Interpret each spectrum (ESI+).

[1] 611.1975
Strong (40-100%): 303.0865 [C16H15O6+] | Medium (10-40%): 304.0888, 153.0177 [C7H5O4+] | Weak (0-10%): 177.0538 [C10H9O3+], 263.0553 [C13H11O6+], 195.0288 [C9H7O5+], 85.0284, 129.0538, 171.0275, 305.0941, 345.0994, 179.0340
Annotation: [M+H]+ of C28H34O15; a weak lead is Hesperidin, COc1ccc(C2CC(=O)c3c(O)cc(OC4OC(COC5OC(C)C(O)C(O)C5O)C(O)C(O)C4O)cc3O2)cc1O or something close to it. Class: Flavonoids. Estimated probability 0.52. Eluted at 244 s.
Chance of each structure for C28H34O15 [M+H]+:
- Hesperidin, COc1ccc(C2CC(=O)c3c(O)cc(OC4OC(COC5OC(C)C(O)C(O)C5O)C(O)C(O)C4O)cc3O2)cc1O 0.52
- Neohesperidin, COc1ccc(C2CC(=O)c3c(O)cc(OC4OC(CO)C(O)C(O)C4OC4OC(C)C(O)C(O)C4O)cc3O2)cc1O 0.15
- something else 0.33

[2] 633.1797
Strong (40-100%): 633.1776 [precursor] | Medium (10-40%): 331.0993 [C12H20NaO9+] | Weak (0-10%): 631.1656, 483.1090 [C19H24NaO13+], 303.0817, 337.0477, 630.3034, 140.0726
Annotation: [M+Na]+ of C28H34O15; probably Hesperidin, COc1ccc(C2CC(=O)c3c(O)cc(OC4OC(COC5OC(C)C(O)C(O)C5O)C(O)C(O)C4O)cc3O2)cc1O or a near isomer. Class: Flavonoids. Estimated probability 0.86. Eluted at 245 s.
Chance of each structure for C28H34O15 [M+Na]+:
- Hesperidin, COc1ccc(C2CC(=O)c3c(O)cc(OC4OC(COC5OC(C)C(O)C(O)C5O)C(O)C(O)C4O)cc3O2)cc1O 0.36
- Clematin, COc1cc(C2CC(=O)c3c(O)cc(OC4OC(COC5OC(C)C(O)C(O)C5O)C(O)C(O)C4O)cc3O2)ccc1O 0.16
- Neohesperidin, COc1ccc(C2CC(=O)c3c(O)cc(OC4OC(CO)C(O)C(O)C4OC4OC(C)C(O)C(O)C4O)cc3O2)cc1O 0.06
- something else 0.42

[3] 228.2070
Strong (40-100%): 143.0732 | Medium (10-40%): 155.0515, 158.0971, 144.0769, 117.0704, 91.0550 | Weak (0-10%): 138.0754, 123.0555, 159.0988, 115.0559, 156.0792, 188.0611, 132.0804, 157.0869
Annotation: No confident formula. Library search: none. Eluted at 249 s.

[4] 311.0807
Strong (40-100%): 156.0765 [C6H10N3O2+ (*Nc1cc(OC)nc(OC)n1)] | Medium (10-40%): 108.0442 [C6H6NO+], 156.0109 [C6H6NO2S+ (*S(=O)(=O)c1ccc(N)cc1)], 92.0495 [C6H6N+ (*c1ccc(N)cc1)], 311.0799 [precursor], 154.0606 [C6H8N3O2+ (*Nc1cc(OC)nc(OC)n1)], 245.1025 [C12H13N4O2+] | Weak (0-10%): 155.0684, 218.0231 [C6H8N3O4S+ (*S(=O)(=O)Nc1cc(OC)nc(OC)n1)], 173.0578, 157.0794, 230.0790, 141.0525, 127.0496
Annotation: [M+H]+ of C12H14N4O4S, probably Sulfadimethoxine, COc1cc(NS(=O)(=O)c2ccc(N)cc2)nc(OC)n1. Class: Benzene and substituted derivatives. Estimated probability 0.79. Eluted at 263 s.
Chance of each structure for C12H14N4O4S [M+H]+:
- Sulfadimethoxine, COc1cc(NS(=O)(=O)c2ccc(N)cc2)nc(OC)n1 0.79
- sulphamoprine, COc1cc(OC)nc(NS(=O)(=O)c2ccc(N)cc2)n1 0.09
- Sulfadoxine, COc1ncnc(NS(=O)(=O)c2ccc(N)cc2)c1OC 0.05
- something else 0.07

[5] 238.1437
Strong (40-100%): 178.1218 [C11H16NO+] | Medium (10-40%): 148.0748 [C9H10NO+], 136.1123 [C9H14N+], 109.0655 [C7H9O+] | Weak (0-10%): 179.1236, 238.1408 [precursor], 137.0906, 108.0813 [C7H10N+], 162.0908 [C10H12NO+], 119.0863 [C9H11+], 149.0852
Annotation: Ion C13H20NO3+, likely [M+H]+ of C13H19NO3; structure open. Estimated probability 0.85. Eluted at 325 s.

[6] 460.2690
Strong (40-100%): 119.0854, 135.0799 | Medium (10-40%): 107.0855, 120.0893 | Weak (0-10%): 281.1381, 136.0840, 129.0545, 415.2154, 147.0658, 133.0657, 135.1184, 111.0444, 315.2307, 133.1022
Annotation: Fragments with one fitting formula: 119.0854 C9H11+, 107.0855 C8H11+. No confident formula. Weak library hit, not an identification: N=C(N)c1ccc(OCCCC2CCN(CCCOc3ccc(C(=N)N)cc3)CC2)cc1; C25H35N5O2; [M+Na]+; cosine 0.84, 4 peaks. Eluted at 378 s.

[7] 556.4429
Strong (40-100%): 133.0856 [C6H13O3+], 371.2316, 177.1119 [C8H17O4+] | Medium (10-40%): 89.0610, 372.2359, 371.1960, 221.1385 [C10H21O5+]
Annotation: [M+NH4]+ of C28H58O9; a weak lead is Octaethylene glycol monododecyl ether, CCCCCCCCCCCCOCCOCCOCCOCCOCCOCCOCCOCCO or something close to it. Class: Organooxygen compounds. A better scan would help confirm this. Estimated probability 0.68. Eluted at 465 s.
Chance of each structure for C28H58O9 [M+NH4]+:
- Octaethylene glycol monododecyl ether, CCCCCCCCCCCCOCCOCCOCCOCCOCCOCCOCCOCCO 0.68
- something else 0.32

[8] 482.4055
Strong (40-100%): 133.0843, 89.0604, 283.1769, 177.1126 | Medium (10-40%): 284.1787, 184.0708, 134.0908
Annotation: Composition C25H56NO7+; not identified further. A better scan would help confirm this. Eluted at 489 s.

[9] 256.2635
Strong (40-100%): 256.2636 [precursor] | Medium (10-40%): 238.2492, 84.0816 [C5H10N+], 70.0653 [C4H8N+], 83.0854 [C6H11+] | Weak (0-10%): 98.0973 [C6H12N+]
Annotation: Ion C16H34NO+, likely [M+H]+ of C16H33NO; structure open. Estimated probability 0.97. Eluted at 551 s.

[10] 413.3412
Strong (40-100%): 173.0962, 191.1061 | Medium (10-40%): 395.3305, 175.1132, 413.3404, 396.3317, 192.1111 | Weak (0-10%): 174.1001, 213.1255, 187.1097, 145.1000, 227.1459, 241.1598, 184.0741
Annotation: Neutral losses: H2O to 395.3305. Tentative formulas, best first: C28H45O2+ (score 0.95, explains 43%). Under C28H45O2+: main product ions: 395.3305 C28H43O+, 191.1061 C12H15O2+, 173.0962 C12H13O+. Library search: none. Eluted at 553 s.

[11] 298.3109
Strong (40-100%): 298.3102 [precursor] | Medium (10-40%): 256.2626 [C16H34NO+] | Weak (0-10%): 257.2697, 102.0930, 116.1073 [C6H14NO+], 130.1206
Annotation: Ion C19H40NO+, likely [M+H]+ of C19H39NO; structure open. Estimated probability 0.91. Eluted at 556 s.
Chance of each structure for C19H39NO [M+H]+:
- Hexadecanoic acid propylamide, CCCCCCCCCCCCCCCC(=O)NCCC 0.30
- Palmitoylisopropylamide, CCCCCCCCCCCCCCCC(=O)NC(C)C 0.05
- something else 0.65

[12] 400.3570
Strong (40-100%): 400.3580 [precursor], 148.0756 [C9H10NO+] | Medium (10-40%): 130.0646 [C9H8N+] | Weak (0-10%): 149.0798, 103.0549 [C8H7+], 131.0666, 105.0342 [C7H5O+], 115.0561, 382.3453, 117.0706, 121.0655, 184.0746, 397.4664
Annotation: Ion formula probably C27H46NO+. A better scan would help confirm this. Estimated probability 0.87. Eluted at 609 s.
Chance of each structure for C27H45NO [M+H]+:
- 3-octadecylimino-1,2-dihydroinden-4-ol, CCCCCCCCCCCCCCCCCCN=C1CCc2cccc(O)c21 0.18
- something else 0.82

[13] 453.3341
Strong (40-100%): 187.0369 [C9H8NaO3+] | Medium (10-40%): 453.3383 [precursor] | Weak (0-10%): 188.0395, 205.0486
Annotation: Ion formula probably C28H46NaO3+. Estimated probability 0.58. Eluted at 641 s.
Chance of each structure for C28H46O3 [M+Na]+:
- Cc1c(O)cc2c(c1C=O)OC(C)(CCCC(C)CCCC(C)CCCC(C)C)CC2 0.11
- Cc1cc(O)c(C=O)c2c1OC(C)(CCCC(C)CCCC(C)CCCC(C)C)CC2 0.10
- CC(=O)c1c(O)ccc2c1OC(C)(CCCC(C)CCCC(C)CCCC(C)C)CC2 0.06
- CC(=O)c1cc2c(cc1O)OC(C)(CCCC(C)CCCC(C)CCCC(C)C)CC2 0.04
- something else 0.69

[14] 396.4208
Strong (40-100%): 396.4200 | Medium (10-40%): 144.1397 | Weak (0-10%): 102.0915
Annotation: Composition C26H54NO+; not identified further. A better scan would help confirm this. Eluted at 654 s.

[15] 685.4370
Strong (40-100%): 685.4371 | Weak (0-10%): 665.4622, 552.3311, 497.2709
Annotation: Ion formula probably C42H63NaO4P+. This ion alone may not settle the call. Eluted at 706 s.

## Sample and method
Source given for the study: food metagenome
Acquired on: maXis
Preparation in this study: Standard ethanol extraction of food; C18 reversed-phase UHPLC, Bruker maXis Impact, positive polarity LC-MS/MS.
Sample metadata: extract: ethanol; method: C18 RP-UHPLC, maXis Impact, positive LC-MS/MS; material: Mushrooms_cooked_from_fresh_NS_as_to_fat_added_in_cooking
Study: GFOP - Food - Plate13 complex
